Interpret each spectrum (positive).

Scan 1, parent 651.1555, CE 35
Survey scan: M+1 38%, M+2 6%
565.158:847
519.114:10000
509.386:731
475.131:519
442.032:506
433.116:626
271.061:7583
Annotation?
Tentative composition C29H31O17+. This scan alone may not settle the call. Confidence 0.79. RT = 5062 s.
Peaks:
- 565.158 C26H29O14+ (C3H2O3 lost)
- 519.114 C24H23O13+
- 271.061 C15H11O5+
Chance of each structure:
- O=C(O)CC(=O)OCC1OC(Oc2cc3c(O)cc(O)cc3[o+]c2-c2ccc(O)cc2)C(OC2OCC(O)C(O)C2O)C(O)C1O as [M]+ (11%)
- Malonylapiin, O=C(O)CC(=O)OCC1OC(Oc2cc(O)c3c(=O)cc(-c4ccc(O)cc4)oc3c2)C(OC2OCC(O)(CO)C2O)C(O)C1O as [M+H]+ (4%)
- not listed (85%)

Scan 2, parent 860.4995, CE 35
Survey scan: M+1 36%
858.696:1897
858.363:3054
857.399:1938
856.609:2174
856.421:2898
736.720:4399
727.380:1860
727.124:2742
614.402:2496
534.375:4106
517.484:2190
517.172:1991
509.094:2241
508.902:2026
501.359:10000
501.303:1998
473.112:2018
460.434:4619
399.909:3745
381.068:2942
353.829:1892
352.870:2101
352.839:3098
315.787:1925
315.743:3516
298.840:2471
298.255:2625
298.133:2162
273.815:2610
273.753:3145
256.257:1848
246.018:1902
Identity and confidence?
Tentative composition C43H74NO16+. Much of the strong signal is not assigned to this ion. RT = 5119 s

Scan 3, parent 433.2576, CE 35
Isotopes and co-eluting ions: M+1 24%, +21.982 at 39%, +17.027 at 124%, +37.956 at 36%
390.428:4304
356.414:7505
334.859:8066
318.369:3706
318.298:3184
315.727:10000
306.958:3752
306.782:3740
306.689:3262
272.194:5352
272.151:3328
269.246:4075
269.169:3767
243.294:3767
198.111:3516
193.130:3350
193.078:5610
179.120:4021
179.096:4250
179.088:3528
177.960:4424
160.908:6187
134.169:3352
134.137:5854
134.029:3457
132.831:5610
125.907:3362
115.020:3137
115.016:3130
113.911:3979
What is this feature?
Tentative composition C25H37O6+. This scan alone may not settle the call. Much of the strong signal is not assigned to this ion. RT = 5026 s

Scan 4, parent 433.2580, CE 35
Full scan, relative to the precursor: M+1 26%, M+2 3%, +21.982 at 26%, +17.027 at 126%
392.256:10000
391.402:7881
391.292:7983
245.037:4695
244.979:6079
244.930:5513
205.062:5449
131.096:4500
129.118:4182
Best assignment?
Tentative composition C25H37O6+. This ion alone may not settle the call. Much of the strong signal is not assigned to this ion. RT = 5051 s

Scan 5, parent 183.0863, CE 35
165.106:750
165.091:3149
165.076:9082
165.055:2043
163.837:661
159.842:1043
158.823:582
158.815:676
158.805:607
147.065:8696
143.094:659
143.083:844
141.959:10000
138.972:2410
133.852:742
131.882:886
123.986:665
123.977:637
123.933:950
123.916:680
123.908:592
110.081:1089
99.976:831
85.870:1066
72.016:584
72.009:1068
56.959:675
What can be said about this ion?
Ion formula C6H15O6+; adduct and structure open. Much of the strong signal is not assigned to this ion. RT = 5019 s

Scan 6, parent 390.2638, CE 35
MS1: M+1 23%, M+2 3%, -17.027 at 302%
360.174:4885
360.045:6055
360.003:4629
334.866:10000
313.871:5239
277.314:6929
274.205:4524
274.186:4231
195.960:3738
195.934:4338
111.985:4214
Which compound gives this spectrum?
Tentative composition C23H36NO4+. This scan alone may not settle the call. Much of the strong signal is not assigned to this ion. RT = 4988 s

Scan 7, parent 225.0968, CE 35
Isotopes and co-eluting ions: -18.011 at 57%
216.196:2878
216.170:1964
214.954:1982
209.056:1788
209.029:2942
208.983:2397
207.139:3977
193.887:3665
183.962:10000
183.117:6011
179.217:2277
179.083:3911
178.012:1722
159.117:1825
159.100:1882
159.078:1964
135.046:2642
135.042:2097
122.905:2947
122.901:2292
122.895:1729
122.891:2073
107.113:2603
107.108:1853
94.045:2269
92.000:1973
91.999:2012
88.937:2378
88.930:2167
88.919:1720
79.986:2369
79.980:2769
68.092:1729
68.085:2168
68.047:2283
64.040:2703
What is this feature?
Tentative composition C8H17O7+. This ion alone may not settle the call. Much of the strong signal is not assigned to this ion. RT = 5066 s

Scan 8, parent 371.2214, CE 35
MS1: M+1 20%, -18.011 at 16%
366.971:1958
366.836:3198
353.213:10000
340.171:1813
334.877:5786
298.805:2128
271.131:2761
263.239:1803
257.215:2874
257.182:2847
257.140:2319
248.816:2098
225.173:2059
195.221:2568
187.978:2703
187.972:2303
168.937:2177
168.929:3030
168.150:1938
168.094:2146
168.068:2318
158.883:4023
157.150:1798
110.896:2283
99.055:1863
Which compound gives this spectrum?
Tentative composition C23H31O4+. Much of the strong signal is not assigned to this ion. RT = 5101 s

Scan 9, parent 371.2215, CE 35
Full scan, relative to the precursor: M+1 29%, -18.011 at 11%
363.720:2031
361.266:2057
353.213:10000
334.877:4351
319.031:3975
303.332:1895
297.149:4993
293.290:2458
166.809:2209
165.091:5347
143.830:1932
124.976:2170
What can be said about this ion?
Ion formula C23H31O4+; adduct and structure open. Much of the strong signal is not assigned to this ion. RT = 5037 s

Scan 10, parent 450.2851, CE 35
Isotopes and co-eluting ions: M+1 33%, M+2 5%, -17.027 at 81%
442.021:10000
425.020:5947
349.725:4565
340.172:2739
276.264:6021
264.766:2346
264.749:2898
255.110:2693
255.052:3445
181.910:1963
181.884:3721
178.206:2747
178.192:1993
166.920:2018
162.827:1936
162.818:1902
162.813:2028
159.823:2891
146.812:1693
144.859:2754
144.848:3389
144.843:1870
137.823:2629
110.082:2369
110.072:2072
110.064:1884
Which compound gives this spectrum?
Tentative composition C25H40NO6+. This ion alone may not settle the call. Much of the strong signal is not assigned to this ion. RT = 5022 s

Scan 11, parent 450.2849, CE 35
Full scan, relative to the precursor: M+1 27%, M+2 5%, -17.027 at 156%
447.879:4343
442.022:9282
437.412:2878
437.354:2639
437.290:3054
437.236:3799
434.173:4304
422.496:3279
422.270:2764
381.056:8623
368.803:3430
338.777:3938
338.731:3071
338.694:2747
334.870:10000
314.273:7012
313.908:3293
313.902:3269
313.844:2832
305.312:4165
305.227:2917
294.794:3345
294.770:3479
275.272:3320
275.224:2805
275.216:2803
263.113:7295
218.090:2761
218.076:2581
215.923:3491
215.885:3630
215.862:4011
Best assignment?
Tentative composition C25H40NO6+. This ion alone may not settle the call. Much of the strong signal is not assigned to this ion. RT = 4980 s

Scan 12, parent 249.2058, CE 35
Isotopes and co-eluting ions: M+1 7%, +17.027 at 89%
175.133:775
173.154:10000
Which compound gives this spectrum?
C13H29O4+; most likely C13H28O4 as [M+H]+. No structure assigned. Class: Organooxygen compounds. This scan alone may not settle the call. Confidence 0.90. RT = 5069 s.
Peaks:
- 175.133 C9H19O3+ (C4H10O lost)
- 173.154 C10H21O2+ (C3H8O2 lost)

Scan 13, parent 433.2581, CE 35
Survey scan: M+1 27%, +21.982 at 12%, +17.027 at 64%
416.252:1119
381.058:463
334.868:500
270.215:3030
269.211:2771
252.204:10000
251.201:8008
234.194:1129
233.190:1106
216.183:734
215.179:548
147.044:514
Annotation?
Tentative composition C25H37O6+. This scan alone may not settle the call. Much of the strong signal is not assigned to this ion. RT = 4976 s

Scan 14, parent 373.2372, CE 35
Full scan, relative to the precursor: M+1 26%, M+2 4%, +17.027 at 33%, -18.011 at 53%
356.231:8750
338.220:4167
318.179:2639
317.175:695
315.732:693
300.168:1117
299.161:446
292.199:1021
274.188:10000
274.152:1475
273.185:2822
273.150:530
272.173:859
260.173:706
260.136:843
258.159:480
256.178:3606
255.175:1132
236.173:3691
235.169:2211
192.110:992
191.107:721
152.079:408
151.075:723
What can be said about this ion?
Tentative composition C23H33O4+. Much of the strong signal is not assigned to this ion. RT = 4992 s

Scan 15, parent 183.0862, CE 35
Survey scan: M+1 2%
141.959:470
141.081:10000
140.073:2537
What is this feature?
Tentative composition C6H15O6+. Much of the strong signal is not assigned to this ion. RT = 5079 s

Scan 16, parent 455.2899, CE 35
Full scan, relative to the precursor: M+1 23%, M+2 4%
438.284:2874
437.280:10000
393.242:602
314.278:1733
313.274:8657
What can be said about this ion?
Neutral losses: H2O to 437.280. Tentative formulas, best first: C27H39N2O4+, score 0.80. If right, neutral C27H38N2O4, [M+H]+. If C27H39N2O4+: fragment formulas: 437.280 C27H37N2O3+, 393.242 C26H33O3+. RT = 5008 s

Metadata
Listed for the study as a whole: Petroselinum crispum, blank sample
Acquired on: LTQ-FT (Thermo Fisher Scientific)
Sample: tissue: shoot; organism: Petroselinum crispum; treatment: greenhouse grown, 15N labeled
Project: LC-MS analysis of parsley
